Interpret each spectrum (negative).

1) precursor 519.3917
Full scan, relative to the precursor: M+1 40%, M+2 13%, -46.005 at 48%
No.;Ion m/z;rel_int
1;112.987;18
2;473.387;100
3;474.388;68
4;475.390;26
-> The ion is C28H55O8-. This scan alone may not settle the call. It comes off at 567 s.

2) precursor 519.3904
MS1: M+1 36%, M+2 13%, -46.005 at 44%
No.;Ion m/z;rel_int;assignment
1;460.331;16;
2;473.386;100;C27H53O6- loss of CH2O2
3;474.389;37;
4;475.390;13;
-> The ion is C28H55O8-. This scan alone may not settle the call. It comes off at 584 s.

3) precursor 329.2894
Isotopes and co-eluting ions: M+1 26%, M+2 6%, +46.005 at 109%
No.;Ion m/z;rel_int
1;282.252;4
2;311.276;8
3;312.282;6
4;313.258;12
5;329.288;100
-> Best ion formula, uncertain: C20H41OS-. This scan alone may not settle the call. It comes off at 584 s.

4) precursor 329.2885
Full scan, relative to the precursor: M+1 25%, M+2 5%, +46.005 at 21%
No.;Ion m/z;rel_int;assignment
1;206.803;3;
2;311.278;6;C20H39S- loss of H2O
3;313.256;9;C19H37OS- loss of CH4
4;314.261;4;
5;329.289;100;C20H41OS- precursor
-> Best ion formula, uncertain: C20H41OS-. This scan alone may not settle the call. It comes off at 534 s.

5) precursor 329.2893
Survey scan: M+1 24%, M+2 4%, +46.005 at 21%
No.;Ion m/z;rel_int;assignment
1;311.278;9;C20H39S- loss of H2O
2;312.278;4;
3;313.258;7;C19H37OS- loss of CH4
4;329.289;100;C20H41OS- precursor
-> Best ion formula, uncertain: C20H41OS-. This scan alone may not settle the call. It comes off at 537 s.

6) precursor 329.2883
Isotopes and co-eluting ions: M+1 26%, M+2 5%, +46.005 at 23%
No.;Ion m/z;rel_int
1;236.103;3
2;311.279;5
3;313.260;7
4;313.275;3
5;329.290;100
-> Best ion formula, uncertain: C20H41OS-. This scan alone may not settle the call. It comes off at 536 s.

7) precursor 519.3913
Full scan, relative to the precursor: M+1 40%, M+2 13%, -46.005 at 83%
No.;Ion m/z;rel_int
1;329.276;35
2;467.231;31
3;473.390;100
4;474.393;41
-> The ion is C28H55O8-. This scan alone may not settle the call. It comes off at 547 s.

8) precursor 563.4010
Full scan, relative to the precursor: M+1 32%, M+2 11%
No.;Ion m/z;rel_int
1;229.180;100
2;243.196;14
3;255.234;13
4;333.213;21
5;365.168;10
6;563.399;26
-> Ranked ion formulas (unconfirmed): C27H55N4O8- (100% of fragment height). If C27H55N4O8-: fragments: 365.168 C13H25N4O8-, 333.213 C14H29N4O5-, 255.234 C16H31O2-, 243.196 C14H27O3-, 229.180 C13H25O3-. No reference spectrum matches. It comes off at 547 s.

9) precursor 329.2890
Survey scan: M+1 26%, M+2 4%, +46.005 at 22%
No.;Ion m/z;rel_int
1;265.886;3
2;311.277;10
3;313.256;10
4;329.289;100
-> Best ion formula, uncertain: C20H41OS-. This scan alone may not settle the call. It comes off at 542 s.

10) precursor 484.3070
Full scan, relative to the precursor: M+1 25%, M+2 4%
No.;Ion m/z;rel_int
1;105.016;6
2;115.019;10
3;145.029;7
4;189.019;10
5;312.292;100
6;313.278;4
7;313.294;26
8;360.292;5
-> Ranked ion formulas (unconfirmed): C29H42NO5- (67% of fragment height). If right, neutral C29H43NO5, [M-H]-. If C29H42NO5-: main product ions: 360.292 C23H38NO2-, 145.029 C9H5O2-. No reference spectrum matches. It comes off at 519 s.

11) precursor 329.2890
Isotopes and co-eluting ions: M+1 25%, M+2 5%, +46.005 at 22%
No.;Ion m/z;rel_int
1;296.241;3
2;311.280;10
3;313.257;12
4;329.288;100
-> Best ion formula, uncertain: C20H41OS-. This scan alone may not settle the call. It comes off at 540 s.

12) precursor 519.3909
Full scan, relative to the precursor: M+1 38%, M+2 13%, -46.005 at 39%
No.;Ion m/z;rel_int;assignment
1;126.904;10;
2;459.330;9;
3;473.386;100;C27H53O6- loss of CH2O2
4;474.388;31;
-> The ion is C28H55O8-. This scan alone may not settle the call. It comes off at 579 s.

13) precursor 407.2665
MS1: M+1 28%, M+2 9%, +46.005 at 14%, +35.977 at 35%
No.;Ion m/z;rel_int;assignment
1;152.967;12;C2HO8-
2;389.255;100;C20H37O7- loss of H2O
3;390.260;44;
4;405.285;9;
5;407.267;48;C20H39O8- precursor
-> Best ion formula, uncertain: C20H39O8-. This scan alone may not settle the call. It comes off at 527 s.

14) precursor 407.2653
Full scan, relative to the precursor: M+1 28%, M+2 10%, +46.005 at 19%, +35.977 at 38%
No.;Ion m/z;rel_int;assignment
1;152.968;10;C2HO8-
2;389.256;100;C20H37O7- loss of H2O
3;390.257;29;
4;391.242;8;
5;407.268;44;C20H39O8- precursor
-> The ion is C20H39O8-. This scan alone may not settle the call. It comes off at 546 s.

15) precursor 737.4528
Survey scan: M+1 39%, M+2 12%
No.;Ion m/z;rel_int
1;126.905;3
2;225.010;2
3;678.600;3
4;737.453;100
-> Best ion formula, uncertain: C37H69O12S-. This scan alone may not settle the call. It comes off at 553 s.

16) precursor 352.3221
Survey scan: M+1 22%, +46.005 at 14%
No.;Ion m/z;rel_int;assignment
1;226.183;46;
2;305.195;15;
3;334.310;100;C22H40NO- loss of H2O
4;335.313;17;
-> The ion is C22H42NO2-. This scan alone may not settle the call. It comes off at 525 s.

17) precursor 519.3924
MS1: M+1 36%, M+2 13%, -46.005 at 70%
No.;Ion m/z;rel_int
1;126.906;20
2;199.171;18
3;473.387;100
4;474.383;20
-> The ion is C28H55O8-. This scan alone may not settle the call. It comes off at 555 s.

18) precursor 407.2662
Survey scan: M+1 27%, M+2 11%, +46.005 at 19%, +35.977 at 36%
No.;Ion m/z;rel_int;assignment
1;152.967;8;C2HO8-
2;389.255;100;C20H37O7- loss of H2O
3;390.258;41;
4;407.269;49;C20H39O8- precursor
-> The ion is C20H39O8-. This scan alone may not settle the call. It comes off at 542 s.

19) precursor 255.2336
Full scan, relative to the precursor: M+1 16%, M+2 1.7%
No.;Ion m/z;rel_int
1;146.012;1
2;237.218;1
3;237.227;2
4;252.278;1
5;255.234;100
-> Best ion formula, uncertain: C16H31O2-. It comes off at 541 s.

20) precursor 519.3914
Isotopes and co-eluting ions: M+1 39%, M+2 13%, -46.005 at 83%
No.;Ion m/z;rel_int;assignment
1;112.987;53;
2;473.384;100;C27H53O6- loss of CH2O2
3;474.387;70;
4;474.393;66;
-> The ion is C28H55O8-. This scan alone may not settle the call. It comes off at 550 s.

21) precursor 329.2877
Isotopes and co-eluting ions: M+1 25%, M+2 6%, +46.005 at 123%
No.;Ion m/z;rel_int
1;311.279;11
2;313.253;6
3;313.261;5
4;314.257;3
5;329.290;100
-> Best ion formula, uncertain: C20H41OS-. This scan alone may not settle the call. It comes off at 582 s.

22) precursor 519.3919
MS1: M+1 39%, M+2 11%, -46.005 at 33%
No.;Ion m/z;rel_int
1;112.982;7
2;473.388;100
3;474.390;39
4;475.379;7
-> Best ion formula, uncertain: C28H55O8-. This scan alone may not settle the call. It comes off at 575 s.

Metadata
Sample origin: Asparagopsis taxiformis
Mass spectrometer: Bruker timsTOF
Run details: material: gametophyte thalli; time: Spring; extract: crude extract; sampling year: 2023; temp: 22; chromatography: Reversed phase; Phenomenex Kinetex C18 (50 x 2.1mm,1.7um)
Title: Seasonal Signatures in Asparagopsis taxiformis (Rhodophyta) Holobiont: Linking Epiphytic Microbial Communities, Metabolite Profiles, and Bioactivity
